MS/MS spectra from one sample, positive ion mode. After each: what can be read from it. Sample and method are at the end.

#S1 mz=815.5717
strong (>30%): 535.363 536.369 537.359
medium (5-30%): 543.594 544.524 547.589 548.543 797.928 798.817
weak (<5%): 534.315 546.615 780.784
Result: Tentative composition C53H73N4O3+. What was isolated is the M+2 isotope of that ion. (p = 0.67). Retention time: 1560 s.

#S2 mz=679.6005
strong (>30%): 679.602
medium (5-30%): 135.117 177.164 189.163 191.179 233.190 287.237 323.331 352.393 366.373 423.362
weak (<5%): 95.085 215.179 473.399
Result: Tentatively CCCCCCCCCCCCCCCC(=O)OC1CCC2(C)C(CCC3(C)C2C(=O)C=C2C4C(C)C(C)CCC4(C)CCC23C)C1(C)C or a related isomer (C46H78O3, [M+H]+). (p = 0.51). Retention time: 1564 s.
Peaks: 95.085 = C7H11+; 135.117 = C10H15+; 177.164 = C13H21+; 189.163 = C14H21+; 191.179 = C14H23+; 215.179 = C16H23+; 233.190 = C16H25O+; 287.237 = C20H31O+; 323.331 = C22H43O+; 423.362 = C30H47O+; 473.399 = C31H53O3+; 679.602 = C46H79O3+ (precursor)

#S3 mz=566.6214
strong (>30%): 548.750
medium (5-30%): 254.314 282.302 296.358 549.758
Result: Likely inorganic or metal-containing ion. (p = 0.80). Retention time: 1564 s.

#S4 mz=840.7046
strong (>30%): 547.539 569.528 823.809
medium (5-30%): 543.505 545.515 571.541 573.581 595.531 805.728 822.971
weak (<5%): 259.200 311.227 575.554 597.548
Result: Tentative composition C53H94NO6+. Much of the strong signal is not assigned to this ion. Retention time: 1566 s.

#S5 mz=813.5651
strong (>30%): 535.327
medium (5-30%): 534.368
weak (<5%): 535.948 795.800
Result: Tentative composition C53H73N4O3+. This scan alone may not settle the call. Retention time: 1568 s.

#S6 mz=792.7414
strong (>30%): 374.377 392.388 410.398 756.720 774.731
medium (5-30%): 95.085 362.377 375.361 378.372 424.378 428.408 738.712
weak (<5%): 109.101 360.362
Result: A weak lead: Cer 50:2;O4, C50H97NO5, [M+H]+. (p = 0.69). Retention time: 1568 s.
Peaks: 95.085 = C7H11+; 109.101 = C8H13+; 360.362 = C25H46N+; 362.377 = C25H48N+; 374.377 = C26H48N+; 375.361 = C26H47O+; 378.372 = C25H48NO+; 392.388 = C26H50NO+; 410.398 = C26H52NO2+; 424.378 = C26H50NO3+; 428.408 = C26H54NO3+; 738.712 = C50H92NO2+ loss of 3 H2O; 756.720 = C50H94NO3+ loss of 2 H2O; 774.731 = C50H96NO4+ loss of H2O

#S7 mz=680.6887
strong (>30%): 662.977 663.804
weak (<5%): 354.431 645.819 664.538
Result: Likely inorganic or metal-containing ion. (p = 0.65). Retention time: 1570 s.

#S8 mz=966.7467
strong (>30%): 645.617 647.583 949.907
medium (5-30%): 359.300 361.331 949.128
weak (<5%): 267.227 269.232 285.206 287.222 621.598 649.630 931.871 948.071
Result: Tentative composition C63H100NO6+. This scan alone may not settle the call. (p = 0.72). Retention time: 1570 s.
Peaks: 361.331 = C21H45O4+; 621.598 = C44H77O+; 645.617 = C43H81O3+; 647.583 = C41H77NO4+•

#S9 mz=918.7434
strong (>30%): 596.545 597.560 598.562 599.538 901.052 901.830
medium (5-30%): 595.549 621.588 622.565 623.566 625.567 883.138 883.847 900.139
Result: Tentative composition C59H98NO6+. What was isolated is the M+2 isotope of that ion. Retention time: 1572 s.

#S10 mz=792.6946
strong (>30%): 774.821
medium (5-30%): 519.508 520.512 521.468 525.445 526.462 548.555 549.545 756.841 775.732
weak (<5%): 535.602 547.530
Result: Tentative composition C49H92NO6+. What was isolated is the M+2 isotope of that ion. Retention time: 1578 s.

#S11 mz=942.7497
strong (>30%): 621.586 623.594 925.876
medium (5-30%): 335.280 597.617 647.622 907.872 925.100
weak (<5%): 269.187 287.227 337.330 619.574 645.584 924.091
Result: Ion formula C61H100NO6+; adduct and structure open. This scan alone may not settle the call. Retention time: 1578 s.

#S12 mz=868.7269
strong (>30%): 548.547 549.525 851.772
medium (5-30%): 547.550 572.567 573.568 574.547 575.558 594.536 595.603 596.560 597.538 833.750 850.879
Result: Tentative composition C55H96NO6+. What was isolated is the M+2 isotope of that ion. Retention time: 1581 s.

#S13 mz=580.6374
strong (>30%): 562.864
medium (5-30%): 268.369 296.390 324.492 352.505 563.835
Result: Tentative composition C39H82NO+. Retention time: 1583 s.

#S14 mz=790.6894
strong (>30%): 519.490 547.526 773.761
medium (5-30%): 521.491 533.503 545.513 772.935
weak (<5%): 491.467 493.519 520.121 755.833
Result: Ion formula C49H92NO6+; adduct and structure open. This scan alone may not settle the call. Retention time: 1583 s.

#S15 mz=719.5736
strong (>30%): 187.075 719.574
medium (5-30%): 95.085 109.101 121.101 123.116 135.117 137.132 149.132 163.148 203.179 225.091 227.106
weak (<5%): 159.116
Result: C51H75O2+; most likely C51H74O2 as [M+H]+. No structure assigned. Likely class: Prenol lipids. (p = 0.75). Retention time: 1585 s.
Structure candidates for C51H74O2 [M+H]+, most likely first: CC(C)=CCCC(C)=CCCC(C)=CCCC(C)=CCCC(C)=CCCC(C)=CCCC(C)=CCCC(C)CCC1=C(C)C(=O)c2ccccc2C1=O: 0.29; other: 0.71
Peaks: 95.085 = C7H11+; 109.101 = C8H13+; 121.101 = C9H13+; 123.116 = C9H15+; 135.117 = C10H15+; 137.132 = C10H17+; 149.132 = C11H17+; 159.116 = C12H15+; 163.148 = C12H19+; 187.075 = C12H11O2+; 203.179 = C15H23+; 225.091 = C15H13O2+; 227.106 = C15H15O2+; 719.574 = C51H75O2+ (precursor)

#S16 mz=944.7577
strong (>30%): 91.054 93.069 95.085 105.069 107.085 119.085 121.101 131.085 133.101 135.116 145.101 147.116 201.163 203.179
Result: Tentative composition C61H100NO6+. What was isolated is the M+2 isotope of that ion. (p = 0.71). Retention time: 1587 s.

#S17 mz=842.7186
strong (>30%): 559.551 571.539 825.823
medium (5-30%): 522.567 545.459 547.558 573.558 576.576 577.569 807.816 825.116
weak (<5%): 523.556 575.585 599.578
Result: Tentative composition C53H96NO6+. This scan alone may not settle the call. Much of the strong signal is not assigned to this ion. Retention time: 1587 s.

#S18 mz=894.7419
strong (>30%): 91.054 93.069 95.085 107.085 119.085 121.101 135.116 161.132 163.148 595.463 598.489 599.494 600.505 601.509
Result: Tentative composition C57H98NO6+. What was isolated is the M+2 isotope of that ion. (p = 0.65). Retention time: 1591 s.

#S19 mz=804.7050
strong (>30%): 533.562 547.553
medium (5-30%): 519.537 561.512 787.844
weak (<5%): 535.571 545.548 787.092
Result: Tentative composition C50H94NO6+. Retention time: 1593 s.

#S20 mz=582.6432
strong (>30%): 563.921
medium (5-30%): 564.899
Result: Likely inorganic or metal-containing ion. This scan alone may not settle the call. (p = 0.76). Retention time: 1594 s.

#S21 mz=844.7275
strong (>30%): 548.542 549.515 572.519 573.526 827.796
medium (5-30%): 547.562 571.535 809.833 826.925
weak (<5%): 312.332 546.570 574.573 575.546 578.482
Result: Ion formula C53H96NO6+; adduct and structure open. What was isolated is the M+2 isotope of that ion. Retention time: 1595 s.

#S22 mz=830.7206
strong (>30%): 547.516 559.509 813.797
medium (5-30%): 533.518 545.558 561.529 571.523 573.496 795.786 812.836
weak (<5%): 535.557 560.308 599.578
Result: Tentative composition C52H96NO6+. Retention time: 1599 s.

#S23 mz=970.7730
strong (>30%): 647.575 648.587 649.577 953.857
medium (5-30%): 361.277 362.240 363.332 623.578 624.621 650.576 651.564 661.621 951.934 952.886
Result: Tentative composition C63H102NO6+. What was isolated is the M+2 isotope of that ion. Retention time: 1599 s.

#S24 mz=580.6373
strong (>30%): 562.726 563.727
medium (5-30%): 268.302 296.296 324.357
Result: Likely inorganic or metal-containing ion. This scan alone may not settle the call. (p = 0.78). Retention time: 1602 s.

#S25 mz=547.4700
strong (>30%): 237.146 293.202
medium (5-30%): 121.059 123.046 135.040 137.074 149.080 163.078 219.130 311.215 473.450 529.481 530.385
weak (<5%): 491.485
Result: Ion formula C35H63O4+; adduct and structure open. This scan alone may not settle the call. Retention time: 1608 s.

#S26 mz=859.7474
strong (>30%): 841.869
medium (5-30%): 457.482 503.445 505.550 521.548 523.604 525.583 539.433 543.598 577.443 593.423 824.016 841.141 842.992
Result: Tentative composition C53H99N2O6+. Another ion of the same compound would help confirm this. Retention time: 1610 s.

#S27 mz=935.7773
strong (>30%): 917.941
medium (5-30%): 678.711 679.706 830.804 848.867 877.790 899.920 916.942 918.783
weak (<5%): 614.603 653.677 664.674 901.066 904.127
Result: Tentative composition C59H103N2O6+. Another ion of the same compound would help confirm this. Retention time: 1611 s.

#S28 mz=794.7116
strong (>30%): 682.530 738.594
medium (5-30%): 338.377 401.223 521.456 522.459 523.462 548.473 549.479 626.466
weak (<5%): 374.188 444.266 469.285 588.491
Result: Tentative composition C49H94NO6+. What was isolated is the M+2 isotope of that ion. Retention time: 1614 s.

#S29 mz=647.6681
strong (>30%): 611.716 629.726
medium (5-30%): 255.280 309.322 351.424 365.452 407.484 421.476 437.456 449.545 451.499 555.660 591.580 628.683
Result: Tentative composition C44H87O2+. This scan alone may not settle the call. Much of the strong signal is not assigned to this ion. Retention time: 1614 s.

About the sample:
Source given for the study: soil microbial community
MS platform: LTQ Orbitrap Velos Pro
Study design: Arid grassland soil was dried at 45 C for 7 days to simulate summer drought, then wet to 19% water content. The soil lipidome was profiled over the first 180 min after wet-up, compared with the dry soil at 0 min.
This injection: material: arid grassland soil; time: 20 min after wet-up; method: LC-MS/MS positive mode, reversed-phase lipidomics; treatment: rewetting with water to 19% gravimetric water
Title: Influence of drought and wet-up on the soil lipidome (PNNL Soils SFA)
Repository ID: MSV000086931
